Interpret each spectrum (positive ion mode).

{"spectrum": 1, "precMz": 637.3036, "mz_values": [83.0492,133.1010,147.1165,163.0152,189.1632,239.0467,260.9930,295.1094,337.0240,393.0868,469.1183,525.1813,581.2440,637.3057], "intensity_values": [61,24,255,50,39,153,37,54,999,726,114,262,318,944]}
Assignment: [M+H]+ of C33H50O8P2; best candidate, uncertain: CC(C)(C)c1ccc(OP2(=O)OCC3(CO2)COP(=O)(Oc2ccc(C(C)(C)C)cc2C(C)(C)C)OC3)c(C(C)(C)C)c1. Confidence 0.64. It comes off at 944 s.
Peaks: 637.3057 = C33H51O8P2+ (precursor) | 581.2440 = C29H43O8P2+ loss of C4H8 | 525.1813 = C25H35O8P2+ | 469.1183 = C21H27O8P2+ | 393.0868 = C15H23O8P2+ | 163.0152 = C5H8O4P+ | 147.1165 = C11H15+ | 83.0492 = C5H7O+
Structure candidates for C33H50O8P2 [M+H]+, most likely first: CC(C)(C)c1ccc(OP2(=O)OCC3(CO2)COP(=O)(Oc2ccc(C(C)(C)C)cc2C(C)(C)C)OC3)c(C(C)(C)C)c1 (64%) | something else (36%)

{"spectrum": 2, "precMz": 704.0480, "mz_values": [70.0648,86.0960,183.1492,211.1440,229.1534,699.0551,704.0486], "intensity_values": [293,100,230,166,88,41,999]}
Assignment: Low-mass fragments fit 86.0960 C5H12N+, 70.0648 C4H8N+. It comes off at 474 s.

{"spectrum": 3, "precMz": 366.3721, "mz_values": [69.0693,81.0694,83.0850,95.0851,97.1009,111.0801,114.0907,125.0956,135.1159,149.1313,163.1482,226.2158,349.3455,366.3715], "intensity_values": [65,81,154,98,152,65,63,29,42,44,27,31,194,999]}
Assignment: Likely formula C24H47NO ([M+H]+, ion C24H48NO+). Confidence 0.91. It comes off at 1149 s.
Peaks: 366.3715 = C24H48NO+ (precursor) | 349.3455 = C24H45O+ loss of NH3 | 226.2158 = C14H28NO+ | 163.1482 = C12H19+ | 149.1313 = C11H17+ | 135.1159 = C10H15+ | 125.0956 = C8H13O+ | 114.0907 = C6H12NO+ | 111.0801 = C7H11O+ | 97.1009 = C7H13+ | 95.0851 = C7H11+ | 83.0850 = C6H11+ | 81.0694 = C6H9+ | 69.0693 = C5H9+

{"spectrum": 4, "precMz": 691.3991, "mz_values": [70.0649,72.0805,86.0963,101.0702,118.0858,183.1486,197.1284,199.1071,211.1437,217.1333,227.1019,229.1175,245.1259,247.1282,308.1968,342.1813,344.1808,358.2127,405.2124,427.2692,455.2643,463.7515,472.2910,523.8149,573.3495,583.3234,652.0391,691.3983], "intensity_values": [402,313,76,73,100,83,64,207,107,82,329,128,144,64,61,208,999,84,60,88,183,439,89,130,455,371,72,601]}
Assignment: Low-mass fragments fit 118.0858 C5H12NO2+, 101.0702 C4H9N2O+, 86.0963 C5H12N+, 72.0805 C4H10N+, 70.0649 C4H8N+. It comes off at 479 s.

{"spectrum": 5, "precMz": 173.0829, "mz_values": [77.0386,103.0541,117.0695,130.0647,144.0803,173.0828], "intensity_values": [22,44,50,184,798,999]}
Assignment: Low-mass fragments fit 144.0803 C10H10N+, 130.0647 C9H8N+, 117.0695 C9H9+, 103.0541 C8H7+. It comes off at 559 s.

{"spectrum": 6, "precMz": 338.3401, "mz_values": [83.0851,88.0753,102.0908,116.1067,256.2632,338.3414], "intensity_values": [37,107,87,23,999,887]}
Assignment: [M+H]+ of C22H43NO; probably N-cyclohexylhexadecanamide, CCCCCCCCCCCCCCCC(=O)NC1CCCCC1 or a near isomer. Class: Fatty Acyls. Confidence 0.74. It comes off at 1048 s.
Peaks: 338.3414 = C22H44NO+ (precursor) | 256.2632 = C16H34NO+ loss of C6H10 | 102.0908 = C5H12NO+ | 88.0753 = C4H10NO+
Structure candidates for C22H43NO [M+H]+, most likely first: N-cyclohexylhexadecanamide, CCCCCCCCCCCCCCCC(=O)NC1CCCCC1 (74%) | something else (26%)

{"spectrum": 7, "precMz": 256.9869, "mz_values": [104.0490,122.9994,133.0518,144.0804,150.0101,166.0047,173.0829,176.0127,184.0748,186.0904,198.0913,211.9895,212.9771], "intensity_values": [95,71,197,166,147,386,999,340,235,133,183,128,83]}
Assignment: Unassigned. It comes off at 625 s.

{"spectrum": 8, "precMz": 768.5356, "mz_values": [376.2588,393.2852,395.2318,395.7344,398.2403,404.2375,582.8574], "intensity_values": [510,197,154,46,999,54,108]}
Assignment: Best ion formula, uncertain: C42H70N7O6+. This ion alone may not settle the call. Confidence 0.67. It comes off at 573 s.

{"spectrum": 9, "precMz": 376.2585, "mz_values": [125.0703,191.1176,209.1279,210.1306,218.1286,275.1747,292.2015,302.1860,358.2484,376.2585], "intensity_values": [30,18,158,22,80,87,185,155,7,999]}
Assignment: [M+H]+ of C21H33N3O3; best candidate, uncertain: CC(C)(C)C(=O)Nc1cc(NC(=O)C(C)(C)C)cc(NC(=O)C(C)(C)C)c1. Class: Benzene and substituted derivatives. Confidence 0.69. It comes off at 567 s.
Peaks: 376.2585 = C21H34N3O3+ (precursor) | 302.1860 = C17H24N3O2+ loss of C4H10O | 292.2015 = C16H26N3O2+ loss of C5H8O | 275.1747 = C16H23N2O2+ | 218.1286 = C12H16N3O+ | 209.1279 = C11H17N2O2+ | 191.1176 = C11H15N2O+ | 125.0703 = C6H9N2O+
Structure candidates for C21H33N3O3 [M+H]+, most likely first: CC(C)(C)C(=O)Nc1cc(NC(=O)C(C)(C)C)cc(NC(=O)C(C)(C)C)c1 (69%) | something else (31%)

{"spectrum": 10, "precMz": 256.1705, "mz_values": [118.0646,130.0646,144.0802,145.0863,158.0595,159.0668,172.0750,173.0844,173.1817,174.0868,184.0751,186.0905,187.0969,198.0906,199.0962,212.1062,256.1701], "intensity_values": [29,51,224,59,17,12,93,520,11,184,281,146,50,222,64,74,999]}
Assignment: Low-mass fragments fit 144.0802 C10H10N+, 130.0646 C9H8N+, 118.0646 C8H8N+. Formula candidates: C17H22NO+ (score 0.48, explains 77%). It comes off at 559 s.

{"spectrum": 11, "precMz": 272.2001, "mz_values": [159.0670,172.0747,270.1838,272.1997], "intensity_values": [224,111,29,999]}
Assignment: [M+H]+ of C18H25NO; a weak lead is 2-Nonylquinolin-4(1h)-One, CCCCCCCCCc1cc(=O)c2ccccc2[nH]1 or something close to it. Class: Quinolines and derivatives. Confidence 0.64. It comes off at 630 s.
Peaks: 272.1997 = C18H26NO+ (precursor) | 172.0747 = C11H10NO+
Structure candidates for C18H25NO [M+H]+, most likely first: 2-Nonylquinolin-4(1h)-One, CCCCCCCCCc1cc(=O)c2ccccc2[nH]1 (38%) | 2-nonylquinolin-8-ol, CCCCCCCCCc1ccc2cccc(O)c2n1 (5%) | something else (57%)

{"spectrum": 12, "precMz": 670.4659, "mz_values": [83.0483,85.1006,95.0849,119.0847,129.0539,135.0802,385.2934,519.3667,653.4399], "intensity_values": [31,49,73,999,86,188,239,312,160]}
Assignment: Best ion formula, uncertain: C40H64NO7+. Confidence 0.70. It comes off at 1149 s.
Peaks: 653.4399 = C40H61O7+ loss of NH3 | 519.3667 = C31H51O6+ | 385.2934 = C22H41O5+ | 135.0802 = C9H11O+ | 129.0539 = C6H9O3+ | 119.0847 = C9H11+ | 95.0849 = C7H11+ | 85.1006 = C6H13+
Structure candidates for C40H60O7 [M+NH4]+, most likely first: CCCCCCCCCCCCCCCC(=O)OCC(O)C1OC(c2ccc(C)c(C)c2)OC2COC(c3ccc(C)c(C)c3)OC21 (in silico) (11%) | CCCCCCCCCCCCCCCC(=O)OC(CO)C1OC(c2ccc(C)c(C)c2)OC2COC(c3ccc(C)c(C)c3)OC21 (in silico) (3%) | something else (86%)

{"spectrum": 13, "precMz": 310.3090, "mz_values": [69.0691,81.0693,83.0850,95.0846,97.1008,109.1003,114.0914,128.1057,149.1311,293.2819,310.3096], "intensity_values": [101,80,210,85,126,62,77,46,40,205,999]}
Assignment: Likely formula C20H39NO ([M+H]+, ion C20H40NO+). Confidence 0.84. It comes off at 983 s.
Peaks: 310.3096 = C20H40NO+ (precursor) | 293.2819 = C20H37O+ loss of NH3 | 149.1311 = C11H17+ | 128.1057 = C7H14NO+ | 114.0914 = C6H12NO+ | 109.1003 = C8H13+ | 97.1008 = C7H13+ | 95.0846 = C7H11+ | 83.0850 = C6H11+ | 81.0693 = C6H9+ | 69.0691 = C5H9+

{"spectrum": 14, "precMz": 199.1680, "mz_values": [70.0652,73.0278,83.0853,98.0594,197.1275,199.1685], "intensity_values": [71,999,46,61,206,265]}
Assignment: Likely the lipid FA 12:1 (C12H22O2, [M+H]+). Confidence 0.85. It comes off at 737 s.
Peaks: 199.1685 = C12H23O2+ (precursor) | 83.0853 = C6H11+ | 73.0278 = C3H5O2+

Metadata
Organism or sample type: Burkholderia ambifaria
Acquired on: impact II
Sample metadata: medium: LB; time: 48 h; strain: HI4274; extract: solid-phase extraction
Title: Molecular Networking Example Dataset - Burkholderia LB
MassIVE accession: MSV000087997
